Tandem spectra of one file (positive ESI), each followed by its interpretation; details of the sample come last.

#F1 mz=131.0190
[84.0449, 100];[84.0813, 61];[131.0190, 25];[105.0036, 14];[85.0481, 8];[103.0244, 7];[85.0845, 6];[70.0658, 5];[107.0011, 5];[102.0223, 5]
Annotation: No annotation. RT = 0.3 min

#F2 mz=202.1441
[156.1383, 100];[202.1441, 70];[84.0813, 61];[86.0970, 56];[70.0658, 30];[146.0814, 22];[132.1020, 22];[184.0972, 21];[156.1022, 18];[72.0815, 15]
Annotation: Ion C10H20NO3+, likely [M+H]+ of C10H19NO3; structure open. RT = 0.5 min.
Peaks:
  m/z 70.0658 C4H8N+
  m/z 72.0815 C4H10N+
  m/z 84.0813 C5H10N+
  m/z 86.0970 C5H12N+
  m/z 132.1020 C6H14NO2+ loss of C4H6O
  m/z 146.0814 C6H12NO3+ loss of C4H8
  m/z 156.1022 C8H14NO2+ loss of C2H6O
  m/z 156.1383 C9H18NO+ loss of CH2O2
  m/z 202.1441 C10H20NO3+ (precursor)

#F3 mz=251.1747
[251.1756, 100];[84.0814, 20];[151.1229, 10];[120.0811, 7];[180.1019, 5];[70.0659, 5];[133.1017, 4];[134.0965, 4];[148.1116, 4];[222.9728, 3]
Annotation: Best ion formula, uncertain: C14H23N2O2+. RT = 2.4 min.
Peaks:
  m/z 70.0659 C4H8N+
  m/z 84.0814 C5H10N+
  m/z 120.0811 C8H10N+
  m/z 133.1017 C10H13+
  m/z 134.0965 C9H12N+
  m/z 148.1116 C10H14N+
  m/z 151.1229 C9H15N2+
  m/z 180.1019 C10H14NO2+ loss of C4H9N
  m/z 251.1756 C14H23N2O2+ (precursor)

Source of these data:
Organism: Rattus norvegicus
Acquired on: Q Exactive
Time: time point 1
Treatment: prebiotic diet (GOS and polydextrose)
Extract: methanol-water methanol-water (1:1)
Material: feces
Strain: Sprague Dawley
Method: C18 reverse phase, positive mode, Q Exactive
Latitude and longitude as deposited: 42.06 N, 87.67 W
Title: ONR Primary - Stool and Plasma
